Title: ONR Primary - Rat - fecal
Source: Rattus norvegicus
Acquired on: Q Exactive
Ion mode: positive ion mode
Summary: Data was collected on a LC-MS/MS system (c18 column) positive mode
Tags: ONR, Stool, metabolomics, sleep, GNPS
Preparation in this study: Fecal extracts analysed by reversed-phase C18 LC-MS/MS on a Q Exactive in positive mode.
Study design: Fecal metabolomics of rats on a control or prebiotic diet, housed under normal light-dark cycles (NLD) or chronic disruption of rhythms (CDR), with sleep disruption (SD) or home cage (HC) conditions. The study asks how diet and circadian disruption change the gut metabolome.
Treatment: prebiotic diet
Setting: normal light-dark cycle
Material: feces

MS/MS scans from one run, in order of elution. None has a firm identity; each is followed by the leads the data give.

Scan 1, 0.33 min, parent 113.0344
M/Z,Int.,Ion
113.035,100,C4H5N2O2+ precursor
70.029,33,C3H4NO+ (HNCO lost)
72.937,26,
96.008,20,C4H2NO2+ (NH3 lost)
90.948,10,
70.065,9,
100.024,5,
95.024,4,C4H3N2O+ (H2O lost)
72.081,3,
97.076,2,
84.081,2,
108.958,2,
71.952,1,
56.965,1,
82.014,1,
107.001,1,
68.050,1,
72.045,1,
88.990,1,
Call: [M+H]+ of C4H4N2O2, probably Uracil, O=c1cc[nH]c(=O)[nH]1.
Structure candidates for C4H4N2O2 [M+H]+, most likely first: Uracil, O=c1cc[nH]c(=O)[nH]1, p=78%; none of these, p=22%

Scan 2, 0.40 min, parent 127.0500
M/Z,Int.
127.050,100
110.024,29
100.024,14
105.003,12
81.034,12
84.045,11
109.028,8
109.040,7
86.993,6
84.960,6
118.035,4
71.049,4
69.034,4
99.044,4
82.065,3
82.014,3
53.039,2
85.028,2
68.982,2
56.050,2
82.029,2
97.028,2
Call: Tentatively Thymine, Cc1cnc(O)nc1O (C5H6N2O2, [M+H]+).

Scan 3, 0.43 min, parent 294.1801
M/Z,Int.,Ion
84.081,100,C5H10N+
129.102,27,C6H13N2O+
294.182,16,C15H24N3O3+ precursor
120.081,10,C8H10N+
114.103,9,C5H12N3+
147.113,9,C6H15N2O2+
130.086,6,C6H12NO2+
277.155,6,C15H21N2O3+ (NH3 lost)
101.108,5,C5H13N2+
70.066,5,C4H8N+
147.077,4,C5H11N2O3+
72.081,4,
276.144,3,
258.133,2,
Call: Tentatively Lysylphenylalanine, NCCCCC(N)C(=O)NC(Cc1ccccc1)C(=O)O or a related isomer (C15H23N3O3, [M+H]+). Class: Carboxylic acids and derivatives.
Structure candidates for C15H23N3O3 [M+H]+, most likely first: Lysylphenylalanine, NCCCCC(N)C(=O)NC(Cc1ccccc1)C(=O)O, p=57%; phenylalanyllysine, NCCCCC(NC(=O)C(N)Cc1ccccc1)C(=O)O, p=6%; none of these, p=37%

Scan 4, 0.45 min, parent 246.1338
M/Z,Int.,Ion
200.128,100,C10H18NO3+ (CH2O2 lost)
72.081,51,C4H10N+
229.155,47,
228.122,41,C11H18NO4+ (H2O lost)
86.097,40,C5H12N+
246.137,32,
131.058,26,
84.081,25,C5H10N+
112.112,23,C7H14N+
182.117,23,C10H16NO2+ (CH2O2 + H2O lost)
70.065,22,C4H8N+
172.097,19,C8H14NO3+ (C3H6O2 lost)
100.076,17,C5H10NO+
129.139,17,
218.138,16,C10H20NO4+ (CO lost)
118.086,15,C5H12NO2+
146.165,14,
58.066,13,C3H8N+
85.029,12,C4H5O2+
175.120,12,
210.113,11,C11H16NO3+ (2 H2O lost)
158.093,11,
Call: C11H20NO5+; most likely C11H19NO5 as [M+H]+. No structure assigned.

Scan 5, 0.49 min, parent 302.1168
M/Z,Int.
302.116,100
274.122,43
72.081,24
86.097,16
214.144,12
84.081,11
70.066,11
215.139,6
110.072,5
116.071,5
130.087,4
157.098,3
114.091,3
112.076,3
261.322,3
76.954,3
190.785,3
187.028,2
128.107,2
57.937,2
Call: Tentative formulas, best first: C12H20N3O4S+ (84% of fragment height); C20H16NO2+ (64% of fragment height). Top candidate: [M+H]+ of C12H19N3O4S. Under C12H20N3O4S+: peaks explained: 274.122 C11H20N3O3S+, 215.139 C10H19N2O3+, 214.144 C11H20NO3+, 157.098 C7H13N2O2+, 130.087 C6H12NO2+, 128.107 C7H14NO+, 116.071 C5H10NO2+, 114.091 C6H12NO+, 112.076 C6H10NO+, 110.072 C5H8N3+, 86.097 C5H12N+, 84.081 C5H10N+, 72.081 C4H10N+, 70.066 C4H8N+. Precursor loses CO to 274.122.

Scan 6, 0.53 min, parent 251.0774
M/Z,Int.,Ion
137.046,100,C5H5N4O+
72.081,11,
232.928,5,
222.045,5,
73.084,2,
232.155,2,
150.059,2,
Call: Composition C10H11N4O4+; not identified further.
Structure candidates, most likely first: Inosine, O=c1nc[nH]c2c1ncn2C1OC(CO)C(O)C1O as [M+H-H2O]+, p=30%; 3-hydroxy-5-(6-oxo-1H-purin-9-yl)oxolane-2-carbaldehyde, O=CC1OC(n2cnc3c(O)ncnc32)CC1O as [M+H]+ (in silico), p=8%; O=c1[nH]cnc2c1ncn2C1OC(CO)=CC1O as [M+H]+, p=7%; O=c1[nH]cnc2c1ncn2C1OC(CO)C2OC21 as [M+H]+, p=3%; none of these, p=52%

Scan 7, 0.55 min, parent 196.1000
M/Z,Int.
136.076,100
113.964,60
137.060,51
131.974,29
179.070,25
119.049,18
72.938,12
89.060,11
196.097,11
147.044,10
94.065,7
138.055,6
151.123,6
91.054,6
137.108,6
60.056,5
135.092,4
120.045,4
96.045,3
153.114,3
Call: Small ions: 89.060 C4H9O2+.

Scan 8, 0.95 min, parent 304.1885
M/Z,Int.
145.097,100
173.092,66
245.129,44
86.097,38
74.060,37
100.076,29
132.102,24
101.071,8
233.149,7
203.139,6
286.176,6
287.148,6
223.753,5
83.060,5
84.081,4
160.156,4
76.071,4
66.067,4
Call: Tentative composition C16H27NNaO3+. This ion alone may not settle the call.

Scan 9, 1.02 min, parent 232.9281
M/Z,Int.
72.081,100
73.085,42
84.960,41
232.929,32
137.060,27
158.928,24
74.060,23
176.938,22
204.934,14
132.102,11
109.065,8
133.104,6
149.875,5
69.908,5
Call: Reads as inorganic or metal-containing ion.

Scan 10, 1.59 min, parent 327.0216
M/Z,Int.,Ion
261.008,100,
309.012,55,C11H9N4O3S2+ (H2O lost)
233.013,53,C9H5N4O2S+ (C2H6O2S lost)
247.119,35,
264.020,8,
158.925,7,
83.945,7,
105.064,6,
Call: Tentative composition C11H11N4O4S2+.
Structure candidates for C11H10N4O4S2 [M+H]+, most likely first: Hirudonucleodisulfide b, CSc1c(C(O)CO)sc2nc3[nH]c(=O)[nH]c(=O)c3nc12, p=24%; none of these, p=76%

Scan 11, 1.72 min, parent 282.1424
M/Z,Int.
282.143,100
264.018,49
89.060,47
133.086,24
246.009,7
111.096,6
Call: Small ions: 133.086 C6H13O3+, 89.060 C4H9O2+.

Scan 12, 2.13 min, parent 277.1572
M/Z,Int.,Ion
118.068,100,C5H12NS+
70.066,33,C4H8N+
277.157,29,C12H25N2O3S+ precursor
118.136,6,
210.244,6,
245.795,6,
198.909,6,
Call: C12H25N2O3S+; most likely C12H24N2O3S as [M+H]+. No structure assigned. This scan alone may not settle the call.
Structure candidates for C12H24N2O3S [M+H]+, most likely first: CCC(C)C(NC(=O)C(CCSC)NC)C(=O)O (in silico), p=12%; CNC(CCSC)C(=O)NC(CC(C)C)C(=O)O (in silico), p=3%; none of these, p=85%

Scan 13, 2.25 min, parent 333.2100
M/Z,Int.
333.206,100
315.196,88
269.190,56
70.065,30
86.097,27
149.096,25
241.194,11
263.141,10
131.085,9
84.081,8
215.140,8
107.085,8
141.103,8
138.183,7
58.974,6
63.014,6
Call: Small ions: 131.085 C10H11+, 107.085 C8H11+, 86.097 C5H12N+, 84.081 C5H10N+, 70.065 C4H8N+.

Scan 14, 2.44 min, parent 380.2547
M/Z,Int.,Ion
86.096,100,C5H12N+
133.134,94,C6H17N2O+
116.107,91,C6H14NO+
380.253,57,C20H34N3O4+ precursor
220.134,38,C13H18NO2+
98.096,21,C6H12N+
72.081,9,C4H10N+
347.073,7,
Call: Tentative composition C20H34N3O4+.

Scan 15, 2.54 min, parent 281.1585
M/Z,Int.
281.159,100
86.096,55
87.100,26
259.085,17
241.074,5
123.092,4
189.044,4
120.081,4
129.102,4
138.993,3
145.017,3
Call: Small ions: 129.102 C6H13N2O+, 123.092 C7H11N2+, 86.096 C5H12N+.

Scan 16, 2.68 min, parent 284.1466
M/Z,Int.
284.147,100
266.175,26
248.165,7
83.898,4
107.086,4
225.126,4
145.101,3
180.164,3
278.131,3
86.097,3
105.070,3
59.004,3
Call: Tentative composition C12H23NNaO5+. This ion alone may not settle the call.

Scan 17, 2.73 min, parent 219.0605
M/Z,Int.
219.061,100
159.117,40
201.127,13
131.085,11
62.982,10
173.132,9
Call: Small ions: 131.085 C10H11+.

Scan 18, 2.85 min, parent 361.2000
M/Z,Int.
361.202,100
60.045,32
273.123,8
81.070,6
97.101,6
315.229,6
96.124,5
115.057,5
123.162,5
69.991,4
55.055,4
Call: Tentative composition C21H29O5+. This scan alone may not settle the call.

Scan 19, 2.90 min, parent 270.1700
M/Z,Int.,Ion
210.149,100,C12H20NO2+ (C2H4O2 lost)
163.112,29,C11H15O+
192.138,23,C12H18NO+ (C2H6O3 lost)
253.156,11,
105.070,9,C8H9+
211.149,9,
193.122,9,C12H17O2+ (C2H7NO2 lost)
177.832,7,
223.148,7,
157.102,6,C12H13+
145.101,6,C11H13+
159.117,6,C12H15+
133.102,6,C10H13+
142.837,6,
76.081,4,
Call: Tentative composition C14H24NO4+.

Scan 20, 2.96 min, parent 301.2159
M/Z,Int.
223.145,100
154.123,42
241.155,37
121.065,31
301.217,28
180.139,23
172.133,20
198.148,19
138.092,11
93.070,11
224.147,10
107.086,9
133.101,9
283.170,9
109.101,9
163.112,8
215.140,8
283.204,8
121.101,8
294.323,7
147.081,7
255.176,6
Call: Tentative composition C20H29O2+. Some main peaks are unassigned, so the spectrum may be mixed.

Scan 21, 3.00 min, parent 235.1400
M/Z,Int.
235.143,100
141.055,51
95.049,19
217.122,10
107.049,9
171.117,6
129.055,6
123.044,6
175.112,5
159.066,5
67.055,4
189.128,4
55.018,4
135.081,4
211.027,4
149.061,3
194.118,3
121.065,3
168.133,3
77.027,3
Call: Small ions: 95.049 C6H7O+.

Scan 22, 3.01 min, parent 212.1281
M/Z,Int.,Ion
115.087,100,
212.128,72,C11H18NO3+ precursor
194.118,59,C11H16NO2+ (H2O lost)
126.091,56,C7H12NO+ (C4H6O2 lost)
83.086,46,C6H11+
166.123,32,C10H16NO+ (CH2O2 lost)
70.065,22,C4H8N+
55.055,20,C4H7+
138.128,12,C9H16N+ (C2H2O3 lost)
124.112,12,C8H14N+ (C3H4O3 lost)
98.060,11,C5H8NO+
97.101,10,C7H13+
110.060,9,C6H8NO+
195.149,5,
71.086,5,C5H11+
97.065,5,C6H9O+
127.095,4,
88.953,3,
99.080,3,
69.070,3,
157.101,3,
151.111,3,
Call: Composition C11H18NO3+; not identified further.
